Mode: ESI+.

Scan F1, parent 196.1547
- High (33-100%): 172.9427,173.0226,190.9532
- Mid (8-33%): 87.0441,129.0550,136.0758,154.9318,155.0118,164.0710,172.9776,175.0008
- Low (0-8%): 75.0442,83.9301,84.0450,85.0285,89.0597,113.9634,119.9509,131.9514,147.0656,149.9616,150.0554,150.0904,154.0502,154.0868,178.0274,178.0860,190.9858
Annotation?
Best ion formula, uncertain: C8H22NO4+. A better scan would help confirm this. Some main peaks are unassigned, so the spectrum may be mixed. Retention time: 1.0 min.

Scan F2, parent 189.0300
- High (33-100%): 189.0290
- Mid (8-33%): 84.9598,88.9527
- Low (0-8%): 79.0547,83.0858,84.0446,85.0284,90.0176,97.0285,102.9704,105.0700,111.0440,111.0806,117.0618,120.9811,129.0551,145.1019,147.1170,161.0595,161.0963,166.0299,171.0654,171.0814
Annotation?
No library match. Formula: undetermined. Fragments with one fitting formula: 111.0440 C6H7O2+, 105.0700 C8H9+, 97.0285 C5H5O2+. Retention time: 1.2 min.

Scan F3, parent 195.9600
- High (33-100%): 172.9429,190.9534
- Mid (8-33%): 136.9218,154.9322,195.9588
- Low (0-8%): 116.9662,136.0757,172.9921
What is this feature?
Likely inorganic or metal-containing ion. Retention time: 0.8 min.

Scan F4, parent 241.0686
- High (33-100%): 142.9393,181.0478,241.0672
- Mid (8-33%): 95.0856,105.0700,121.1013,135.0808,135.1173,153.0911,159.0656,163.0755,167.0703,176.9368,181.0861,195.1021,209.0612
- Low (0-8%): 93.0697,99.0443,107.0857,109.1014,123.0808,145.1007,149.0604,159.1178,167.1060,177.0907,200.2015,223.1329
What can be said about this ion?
Tentatively triacetin, CC(=O)OCC(COC(C)=O)OC(C)=O (C9H14O6, [M+Na]+). Retention time: 0.9 min.
Possible structures for C9H14O6 [M+Na]+ (probability): triacetin, CC(=O)OCC(COC(C)=O)OC(C)=O, p=56% | other, p=44%

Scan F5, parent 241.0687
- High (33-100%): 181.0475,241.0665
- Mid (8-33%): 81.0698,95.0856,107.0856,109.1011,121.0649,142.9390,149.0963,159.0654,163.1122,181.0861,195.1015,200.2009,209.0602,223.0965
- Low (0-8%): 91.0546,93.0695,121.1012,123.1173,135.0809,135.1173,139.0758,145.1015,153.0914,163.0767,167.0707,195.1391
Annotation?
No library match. Candidate ion formulas, none certain: C9H14NaO6+ (score 0.10, explains 51%). Precursor loses C2H4O2 to 181.0475. Fragments with one fitting formula: 159.0654 C7H11O4+, 139.0758 C8H11O2+, 81.0698 C6H9+. Retention time: 1.0 min.

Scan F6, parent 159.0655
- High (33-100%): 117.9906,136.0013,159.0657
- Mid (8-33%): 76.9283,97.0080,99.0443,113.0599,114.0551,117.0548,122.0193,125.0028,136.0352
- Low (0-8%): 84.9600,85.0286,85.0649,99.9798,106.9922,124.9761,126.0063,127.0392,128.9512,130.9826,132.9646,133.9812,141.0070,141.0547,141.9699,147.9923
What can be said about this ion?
Best ion formula, uncertain: C7H11O4+. May be an in-source fragment. Some main peaks are unassigned, so the spectrum may be mixed. Retention time: 0.7 min.

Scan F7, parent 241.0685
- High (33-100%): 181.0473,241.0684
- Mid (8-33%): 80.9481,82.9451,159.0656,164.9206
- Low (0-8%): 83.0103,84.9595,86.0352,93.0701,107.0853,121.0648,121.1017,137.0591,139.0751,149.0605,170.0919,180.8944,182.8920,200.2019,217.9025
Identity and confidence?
[M+Na]+ of C9H14O6, probably triacetin, CC(=O)OCC(COC(C)=O)OC(C)=O. Retention time: 0.6 min.
Possible structures for C9H14O6 [M+Na]+ (probability): triacetin, CC(=O)OCC(COC(C)=O)OC(C)=O, p=83% | other, p=17%

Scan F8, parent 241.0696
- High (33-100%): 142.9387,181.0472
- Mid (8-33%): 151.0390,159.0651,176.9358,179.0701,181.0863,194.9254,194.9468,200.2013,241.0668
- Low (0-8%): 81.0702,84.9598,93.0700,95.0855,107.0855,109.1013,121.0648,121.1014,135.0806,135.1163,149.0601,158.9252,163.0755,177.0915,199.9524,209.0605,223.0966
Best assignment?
The ion is C9H14NaO6+. Some main peaks are unassigned, so the spectrum may be mixed. Retention time: 0.7 min.

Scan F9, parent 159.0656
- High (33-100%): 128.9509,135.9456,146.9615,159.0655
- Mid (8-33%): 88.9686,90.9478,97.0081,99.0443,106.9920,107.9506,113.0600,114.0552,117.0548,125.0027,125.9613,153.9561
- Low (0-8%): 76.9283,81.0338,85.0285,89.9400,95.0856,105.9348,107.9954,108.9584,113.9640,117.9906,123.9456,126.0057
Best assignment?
Likely inorganic or metal-containing ion. May be an in-source fragment. Retention time: 1.2 min.

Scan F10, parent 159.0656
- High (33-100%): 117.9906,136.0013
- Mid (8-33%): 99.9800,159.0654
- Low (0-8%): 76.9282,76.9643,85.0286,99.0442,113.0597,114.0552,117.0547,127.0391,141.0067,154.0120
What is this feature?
Best ion formula, uncertain: C7H11O4+. A better scan would help confirm this. Some main peaks are unassigned, so the spectrum may be mixed. Retention time: 0.6 min.

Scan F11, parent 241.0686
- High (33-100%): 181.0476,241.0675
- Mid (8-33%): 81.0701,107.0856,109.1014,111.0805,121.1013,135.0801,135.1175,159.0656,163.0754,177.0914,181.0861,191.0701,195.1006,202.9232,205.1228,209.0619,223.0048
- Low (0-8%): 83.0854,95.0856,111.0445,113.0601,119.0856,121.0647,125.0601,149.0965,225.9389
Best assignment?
Tentatively triacetin, CC(=O)OCC(COC(C)=O)OC(C)=O (C9H14O6, [M+Na]+). Retention time: 1.1 min.
Possible structures for C9H14O6 [M+Na]+ (probability): triacetin, CC(=O)OCC(COC(C)=O)OC(C)=O, p=56% | other, p=44%

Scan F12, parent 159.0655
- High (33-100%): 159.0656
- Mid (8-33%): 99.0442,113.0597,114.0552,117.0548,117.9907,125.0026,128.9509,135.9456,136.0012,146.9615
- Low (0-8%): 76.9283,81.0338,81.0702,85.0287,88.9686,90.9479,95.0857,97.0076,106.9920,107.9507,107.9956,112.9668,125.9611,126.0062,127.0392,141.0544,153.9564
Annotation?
The ion is C7H11O4+. May be an in-source fragment. Retention time: 0.8 min.

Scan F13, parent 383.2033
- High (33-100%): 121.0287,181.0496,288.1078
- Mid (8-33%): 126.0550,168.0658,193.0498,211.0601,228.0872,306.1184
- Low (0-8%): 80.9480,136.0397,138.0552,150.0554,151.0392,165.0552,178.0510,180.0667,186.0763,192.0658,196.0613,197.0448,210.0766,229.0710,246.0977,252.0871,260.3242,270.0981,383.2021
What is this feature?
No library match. Formula: undetermined. Fragments with one fitting formula: 168.0658 C8H10NO3+, 126.0550 C6H8NO2+. Retention time: 1.1 min.

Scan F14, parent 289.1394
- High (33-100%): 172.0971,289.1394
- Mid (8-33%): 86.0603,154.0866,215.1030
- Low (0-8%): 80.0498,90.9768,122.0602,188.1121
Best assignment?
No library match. Candidate ion formulas, none certain: C12H21N2O6+ (score 0.78, explains 91%). Top candidate: [M+H]+ of C12H20N2O6. Precursor loses C8H13NO5 to 86.0603. Fragments with one fitting formula: 172.0971 C8H14NO3+, 154.0866 C8H12NO2+, 86.0603 C4H8NO+. Retention time: 1.1 min.

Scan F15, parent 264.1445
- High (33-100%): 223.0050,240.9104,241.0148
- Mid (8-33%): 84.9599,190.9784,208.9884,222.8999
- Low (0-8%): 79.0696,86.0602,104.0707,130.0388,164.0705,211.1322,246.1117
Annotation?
The ion is C11H22NO6+. A better scan would help confirm this. Some main peaks are unassigned, so the spectrum may be mixed. Retention time: 1.2 min.

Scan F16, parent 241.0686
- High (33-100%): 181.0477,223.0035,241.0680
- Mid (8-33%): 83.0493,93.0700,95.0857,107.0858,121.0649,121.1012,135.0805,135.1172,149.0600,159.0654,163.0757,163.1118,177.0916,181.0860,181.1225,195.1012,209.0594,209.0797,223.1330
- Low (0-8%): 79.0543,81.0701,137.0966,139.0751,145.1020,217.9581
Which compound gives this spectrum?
[M+Na]+ of C9H14O6; a weak lead is triacetin, CC(=O)OCC(COC(C)=O)OC(C)=O or something close to it. Retention time: 1.2 min.

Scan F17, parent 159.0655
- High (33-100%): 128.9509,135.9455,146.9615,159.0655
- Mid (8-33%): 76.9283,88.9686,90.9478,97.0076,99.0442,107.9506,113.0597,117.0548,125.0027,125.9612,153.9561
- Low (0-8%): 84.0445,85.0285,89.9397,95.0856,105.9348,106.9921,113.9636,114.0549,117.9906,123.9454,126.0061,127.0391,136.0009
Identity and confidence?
Likely inorganic or metal-containing ion. Retention time: 1.1 min.

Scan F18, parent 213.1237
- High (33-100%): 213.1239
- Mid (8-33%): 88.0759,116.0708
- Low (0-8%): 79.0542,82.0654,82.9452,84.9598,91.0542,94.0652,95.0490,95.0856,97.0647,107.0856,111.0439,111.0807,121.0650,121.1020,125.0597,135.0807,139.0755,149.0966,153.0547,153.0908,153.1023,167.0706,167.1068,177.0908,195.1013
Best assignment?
Likely formula C10H16N2O3 ([M+H]+, ion C10H17N2O3+). Retention time: 1.1 min.

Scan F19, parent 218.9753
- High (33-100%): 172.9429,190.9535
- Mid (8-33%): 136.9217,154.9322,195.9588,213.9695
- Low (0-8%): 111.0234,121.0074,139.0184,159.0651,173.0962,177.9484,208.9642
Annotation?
Likely inorganic or metal-containing ion. Retention time: 0.8 min.

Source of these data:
Source given for the study: environmental samples
Instrument: Q Exactive
Study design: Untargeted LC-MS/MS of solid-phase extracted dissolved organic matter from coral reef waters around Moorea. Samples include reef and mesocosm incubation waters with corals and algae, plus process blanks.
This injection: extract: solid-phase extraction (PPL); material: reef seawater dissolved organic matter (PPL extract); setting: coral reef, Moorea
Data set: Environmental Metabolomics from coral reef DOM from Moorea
